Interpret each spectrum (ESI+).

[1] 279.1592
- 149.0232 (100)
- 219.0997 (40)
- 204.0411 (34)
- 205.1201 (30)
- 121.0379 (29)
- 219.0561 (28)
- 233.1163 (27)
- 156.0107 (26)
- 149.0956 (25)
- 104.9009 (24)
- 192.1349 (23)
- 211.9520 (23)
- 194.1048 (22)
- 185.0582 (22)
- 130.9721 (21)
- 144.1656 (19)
Ion C16H23O4+, likely [M+H]+ of C16H22O4; structure open. Elutes at 26.3 min.

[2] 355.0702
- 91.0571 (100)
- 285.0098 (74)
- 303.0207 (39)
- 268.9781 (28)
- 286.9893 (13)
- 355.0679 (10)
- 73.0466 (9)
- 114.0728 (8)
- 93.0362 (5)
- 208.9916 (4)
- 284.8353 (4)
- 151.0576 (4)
Reads as siloxane background ion. Estimated probability 0.95. Elutes at 26.4 min.

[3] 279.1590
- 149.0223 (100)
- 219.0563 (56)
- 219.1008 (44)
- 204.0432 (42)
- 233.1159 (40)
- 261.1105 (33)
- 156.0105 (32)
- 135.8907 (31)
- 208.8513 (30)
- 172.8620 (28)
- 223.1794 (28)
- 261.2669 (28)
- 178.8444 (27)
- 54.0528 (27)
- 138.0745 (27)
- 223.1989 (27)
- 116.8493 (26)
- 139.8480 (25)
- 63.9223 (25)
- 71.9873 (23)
Ion formula C16H23O4+; adduct and structure open. Elutes at 26.5 min.

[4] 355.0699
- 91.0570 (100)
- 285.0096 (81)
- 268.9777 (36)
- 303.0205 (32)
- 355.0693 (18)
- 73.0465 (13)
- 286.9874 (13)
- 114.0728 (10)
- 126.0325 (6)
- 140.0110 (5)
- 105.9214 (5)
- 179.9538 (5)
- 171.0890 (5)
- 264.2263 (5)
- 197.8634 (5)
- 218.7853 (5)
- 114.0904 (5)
Reads as siloxane background ion. Estimated probability 0.95. Elutes at 26.5 min.

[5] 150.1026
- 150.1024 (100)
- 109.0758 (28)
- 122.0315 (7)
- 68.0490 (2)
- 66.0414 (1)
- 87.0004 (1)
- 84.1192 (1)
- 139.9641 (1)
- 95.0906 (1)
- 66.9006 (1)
Ion formula C8H12N3+; adduct and structure open. A better scan would help confirm this. Estimated probability 0.97. Elutes at 26.7 min.
Fragment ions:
68.0490 C4H6N+ (C4H6N2 lost)
109.0758 C6H9N2+ (C2H3N lost)
150.1024 precursor

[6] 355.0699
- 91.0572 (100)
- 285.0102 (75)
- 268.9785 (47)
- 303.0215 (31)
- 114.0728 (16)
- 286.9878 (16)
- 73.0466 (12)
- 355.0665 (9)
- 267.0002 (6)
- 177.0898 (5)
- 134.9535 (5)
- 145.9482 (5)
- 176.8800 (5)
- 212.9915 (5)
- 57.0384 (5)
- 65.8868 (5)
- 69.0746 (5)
Reads as siloxane background ion. Estimated probability 0.95. Elutes at 26.7 min.

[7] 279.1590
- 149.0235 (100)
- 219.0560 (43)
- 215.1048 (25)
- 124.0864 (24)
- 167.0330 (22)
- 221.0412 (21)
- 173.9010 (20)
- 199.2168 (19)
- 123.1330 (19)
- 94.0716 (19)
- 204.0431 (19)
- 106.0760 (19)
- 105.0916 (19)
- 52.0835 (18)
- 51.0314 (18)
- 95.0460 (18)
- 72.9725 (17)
Ion C16H23O4+, likely [M+H]+ of C16H22O4; structure open. Elutes at 26.8 min.

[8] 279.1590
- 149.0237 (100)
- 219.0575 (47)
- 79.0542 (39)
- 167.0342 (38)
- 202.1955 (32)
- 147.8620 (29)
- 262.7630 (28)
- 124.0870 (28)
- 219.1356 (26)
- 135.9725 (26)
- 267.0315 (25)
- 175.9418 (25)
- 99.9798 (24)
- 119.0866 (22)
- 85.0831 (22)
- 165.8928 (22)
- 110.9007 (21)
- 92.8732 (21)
Ion C16H23O4+, likely [M+H]+ of C16H22O4; structure open. Elutes at 26.8 min.

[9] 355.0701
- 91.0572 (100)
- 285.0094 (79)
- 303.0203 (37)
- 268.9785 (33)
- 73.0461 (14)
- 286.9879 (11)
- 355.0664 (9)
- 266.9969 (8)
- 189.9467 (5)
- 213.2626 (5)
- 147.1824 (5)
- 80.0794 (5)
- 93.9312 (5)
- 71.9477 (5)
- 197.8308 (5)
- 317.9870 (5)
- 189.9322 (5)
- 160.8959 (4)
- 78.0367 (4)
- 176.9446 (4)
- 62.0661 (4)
Reads as siloxane background ion. Estimated probability 0.95. Elutes at 26.9 min.

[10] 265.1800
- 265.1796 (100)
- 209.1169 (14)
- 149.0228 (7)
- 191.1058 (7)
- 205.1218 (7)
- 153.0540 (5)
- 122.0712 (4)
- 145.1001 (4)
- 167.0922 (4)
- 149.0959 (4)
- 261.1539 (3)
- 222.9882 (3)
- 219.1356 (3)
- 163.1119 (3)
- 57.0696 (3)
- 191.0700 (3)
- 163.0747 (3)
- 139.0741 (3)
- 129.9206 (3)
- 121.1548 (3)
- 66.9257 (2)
Ion formula probably C16H25O3+. Estimated probability 0.79. Elutes at 26.9 min.
Fragment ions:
57.0696 C4H9+
145.1001 C11H13+
149.0959 C10H13O+
153.0540 C8H9O3+
163.0747 C10H11O2+
163.1119 C11H15O+
191.1058 C12H15O2+ (C4H10O lost)
205.1218 C13H17O2+ (C3H8O lost)
209.1169 C12H17O3+ (C4H8 lost)
265.1796 precursor

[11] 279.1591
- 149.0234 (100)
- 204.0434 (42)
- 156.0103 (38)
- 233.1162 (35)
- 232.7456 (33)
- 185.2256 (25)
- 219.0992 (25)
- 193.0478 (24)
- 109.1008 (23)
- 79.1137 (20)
Ion C16H23O4+, likely [M+H]+ of C16H22O4; structure open. Elutes at 27.0 min.

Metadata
Source given for the study: environmental samples
Instrument: Q Exactive
Preparation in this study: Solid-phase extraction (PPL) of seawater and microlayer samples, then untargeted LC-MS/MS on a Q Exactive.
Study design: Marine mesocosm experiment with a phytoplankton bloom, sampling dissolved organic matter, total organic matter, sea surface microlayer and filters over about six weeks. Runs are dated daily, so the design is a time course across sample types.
Setting: seaspray mesocosm
Material: dissolved organic matter
Extract: solid-phase extraction (PPL)
Data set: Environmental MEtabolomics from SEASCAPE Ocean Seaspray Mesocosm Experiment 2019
